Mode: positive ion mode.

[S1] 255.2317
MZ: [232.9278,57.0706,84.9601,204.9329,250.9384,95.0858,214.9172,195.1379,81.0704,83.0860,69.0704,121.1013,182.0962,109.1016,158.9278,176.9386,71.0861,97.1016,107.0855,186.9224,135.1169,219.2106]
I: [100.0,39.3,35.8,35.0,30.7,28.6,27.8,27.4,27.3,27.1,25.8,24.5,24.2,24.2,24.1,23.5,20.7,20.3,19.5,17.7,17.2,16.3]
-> Mass differences fit 2 H2O to 219.2106. Fragment formulas: 95.0858 C7H11+, 81.0704 C6H9+, 57.0706 C4H9+. Ion formula C16H31O2+; adduct and structure open. RT = 3.5 min

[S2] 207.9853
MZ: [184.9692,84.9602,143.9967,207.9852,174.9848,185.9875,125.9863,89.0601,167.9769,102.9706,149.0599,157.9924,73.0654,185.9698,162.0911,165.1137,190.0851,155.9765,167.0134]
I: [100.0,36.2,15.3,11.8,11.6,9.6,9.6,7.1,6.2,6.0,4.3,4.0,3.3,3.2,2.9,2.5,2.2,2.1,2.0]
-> Likely calcium adduct ion: CaC6H6N3OS+. RT = 3.5 min

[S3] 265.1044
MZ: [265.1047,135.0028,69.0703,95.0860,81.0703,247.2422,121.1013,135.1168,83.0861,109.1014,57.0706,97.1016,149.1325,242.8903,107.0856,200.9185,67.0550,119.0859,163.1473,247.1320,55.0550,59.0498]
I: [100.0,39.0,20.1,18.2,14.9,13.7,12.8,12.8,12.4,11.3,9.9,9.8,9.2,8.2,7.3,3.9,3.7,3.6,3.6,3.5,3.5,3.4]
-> Best ion formula, uncertain: C12H18NaO5+. May be an in-source fragment. RT = 3.5 min

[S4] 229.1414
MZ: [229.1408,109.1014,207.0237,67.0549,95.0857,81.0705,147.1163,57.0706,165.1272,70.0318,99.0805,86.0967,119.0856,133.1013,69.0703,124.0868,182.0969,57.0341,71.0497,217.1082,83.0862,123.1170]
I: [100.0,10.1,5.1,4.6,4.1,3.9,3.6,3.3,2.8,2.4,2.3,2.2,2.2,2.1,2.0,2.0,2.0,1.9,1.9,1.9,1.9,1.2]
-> Small ions: 124.0868 C6H10N3+, 86.0967 C5H12N+. No confident formula. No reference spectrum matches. RT = 3.5 min

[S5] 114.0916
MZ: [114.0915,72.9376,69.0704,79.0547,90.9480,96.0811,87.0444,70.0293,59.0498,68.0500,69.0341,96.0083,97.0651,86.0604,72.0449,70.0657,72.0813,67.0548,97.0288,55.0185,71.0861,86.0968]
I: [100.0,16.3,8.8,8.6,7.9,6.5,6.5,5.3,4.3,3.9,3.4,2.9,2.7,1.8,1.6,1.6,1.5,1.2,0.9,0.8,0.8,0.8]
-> Mass differences fit H2O to 96.0811, H2O + NH3 to 79.0547, CH3NO to 69.0704, C2H6O to 68.0500. Fragment formulas: 79.0547 C6H7+, 69.0704 C5H9+. Ion formula C6H12NO+; adduct and structure open. RT = 3.5 min

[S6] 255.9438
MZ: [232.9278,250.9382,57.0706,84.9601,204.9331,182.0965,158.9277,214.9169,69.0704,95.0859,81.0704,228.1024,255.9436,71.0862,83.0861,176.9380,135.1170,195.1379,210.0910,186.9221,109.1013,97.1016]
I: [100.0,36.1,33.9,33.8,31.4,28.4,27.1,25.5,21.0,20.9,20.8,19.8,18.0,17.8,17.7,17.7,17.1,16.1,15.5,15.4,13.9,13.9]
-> Reads as inorganic or metal-containing ion. A better scan would help confirm this. RT = 3.5 min

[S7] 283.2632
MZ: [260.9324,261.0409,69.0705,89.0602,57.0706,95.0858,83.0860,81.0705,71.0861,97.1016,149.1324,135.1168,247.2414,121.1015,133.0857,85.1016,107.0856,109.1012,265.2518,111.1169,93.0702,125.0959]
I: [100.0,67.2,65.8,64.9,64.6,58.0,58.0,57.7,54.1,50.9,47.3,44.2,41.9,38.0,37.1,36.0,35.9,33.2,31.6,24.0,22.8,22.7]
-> Fragments: 95.0858 C7H11+, 83.0860 C6H11+, 81.0705 C6H9+, 71.0861 C5H11+, 69.0705 C5H9+, 57.0706 C4H9+. Ion formula C18H35O2+; adduct and structure open. Class: Fatty Acyls. RT = 3.5 min

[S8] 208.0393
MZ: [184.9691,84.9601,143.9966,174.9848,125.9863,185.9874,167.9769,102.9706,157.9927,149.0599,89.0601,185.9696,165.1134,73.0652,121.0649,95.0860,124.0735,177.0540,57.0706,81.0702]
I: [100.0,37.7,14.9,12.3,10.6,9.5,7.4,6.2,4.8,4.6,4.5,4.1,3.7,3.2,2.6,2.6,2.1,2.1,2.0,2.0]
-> Likely calcium adduct ion: CaC7H10N3O2+. RT = 3.6 min

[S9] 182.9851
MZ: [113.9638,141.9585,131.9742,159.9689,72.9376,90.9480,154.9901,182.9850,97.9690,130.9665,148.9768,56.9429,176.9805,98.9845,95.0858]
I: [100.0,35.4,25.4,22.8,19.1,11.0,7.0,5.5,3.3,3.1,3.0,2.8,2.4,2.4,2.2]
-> Reads as inorganic or metal-containing ion. RT = 3.6 min

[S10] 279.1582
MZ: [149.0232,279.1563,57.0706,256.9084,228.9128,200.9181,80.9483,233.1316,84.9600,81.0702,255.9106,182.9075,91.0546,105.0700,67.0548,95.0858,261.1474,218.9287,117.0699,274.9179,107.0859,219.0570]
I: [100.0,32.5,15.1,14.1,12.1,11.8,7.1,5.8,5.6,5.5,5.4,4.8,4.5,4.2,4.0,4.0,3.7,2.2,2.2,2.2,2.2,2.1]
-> Assigned ions: 149.0232 C8H5O3+, 57.0706 C4H9+. Ion C16H23O4+, likely [M+H]+ of C16H22O4; structure open. Class: Benzene and substituted derivatives. RT = 3.6 min.
Chance of each structure for C16H22O4 [M+H]+: Dibutyl phthalate, CCCCOC(=O)c1ccccc1C(=O)OCCCC (13%); Diisobutyl phthalate, CC(C)COC(=O)c1ccccc1C(=O)OCC(C)C (5%); O=C1CCC2(CC1)OOC1(O2)C2CC3CC(C2)CC1C3 (4%); MEHP, CCCCC(CC)COC(=O)c1ccccc1C(=O)O (3%); not listed (75%)

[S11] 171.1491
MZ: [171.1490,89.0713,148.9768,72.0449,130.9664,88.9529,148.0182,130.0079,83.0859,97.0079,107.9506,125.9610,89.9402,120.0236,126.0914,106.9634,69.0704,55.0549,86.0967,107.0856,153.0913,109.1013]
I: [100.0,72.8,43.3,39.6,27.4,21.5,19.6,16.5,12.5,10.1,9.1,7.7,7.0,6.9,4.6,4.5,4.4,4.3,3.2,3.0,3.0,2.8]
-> Fragment formulas: 89.0713 C3H9N2O+, 72.0449 C3H6NO+. Tentatively 3-Cyclohexyl-1,1-dimethylurea, CN(C)C(=O)NC1CCCCC1 (C9H18N2O, [M+H]+). RT = 3.6 min

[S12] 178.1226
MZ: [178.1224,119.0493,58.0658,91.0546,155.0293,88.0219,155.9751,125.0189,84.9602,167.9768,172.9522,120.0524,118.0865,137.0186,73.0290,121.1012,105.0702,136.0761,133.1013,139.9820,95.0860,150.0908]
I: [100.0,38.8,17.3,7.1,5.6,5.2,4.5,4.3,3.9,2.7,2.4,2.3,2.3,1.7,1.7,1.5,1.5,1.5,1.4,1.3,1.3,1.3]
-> Mass differences fit C3H9N to 119.0493. Ion C11H16NO+, likely [M+H]+ of C11H15NO; structure open. A better scan would help confirm this. RT = 3.6 min

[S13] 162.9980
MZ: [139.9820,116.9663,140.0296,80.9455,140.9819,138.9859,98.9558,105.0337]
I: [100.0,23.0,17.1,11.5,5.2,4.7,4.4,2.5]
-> Reads as inorganic or metal-containing ion. RT = 3.6 min

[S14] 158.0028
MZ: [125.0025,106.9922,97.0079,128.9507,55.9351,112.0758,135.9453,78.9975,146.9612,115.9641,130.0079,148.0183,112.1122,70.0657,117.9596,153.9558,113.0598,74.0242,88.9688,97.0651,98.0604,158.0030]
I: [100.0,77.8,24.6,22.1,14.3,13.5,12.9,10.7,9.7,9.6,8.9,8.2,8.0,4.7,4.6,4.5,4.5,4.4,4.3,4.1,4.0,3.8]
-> No confident formula. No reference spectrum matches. RT = 3.7 min

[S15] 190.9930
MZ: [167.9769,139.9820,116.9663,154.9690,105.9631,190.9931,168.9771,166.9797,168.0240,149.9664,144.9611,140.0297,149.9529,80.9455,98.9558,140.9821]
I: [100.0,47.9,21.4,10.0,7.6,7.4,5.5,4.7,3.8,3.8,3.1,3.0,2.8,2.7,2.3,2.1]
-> Reads as inorganic or metal-containing ion. RT = 3.7 min

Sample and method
Acquired on: Q Exactive
Preparation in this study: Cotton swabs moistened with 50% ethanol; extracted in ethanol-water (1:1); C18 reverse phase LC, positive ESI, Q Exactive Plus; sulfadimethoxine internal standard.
Run details: run type: standard; method: C18 positive ESI Q Exactive Plus
Study: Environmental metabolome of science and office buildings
Tags: built environment
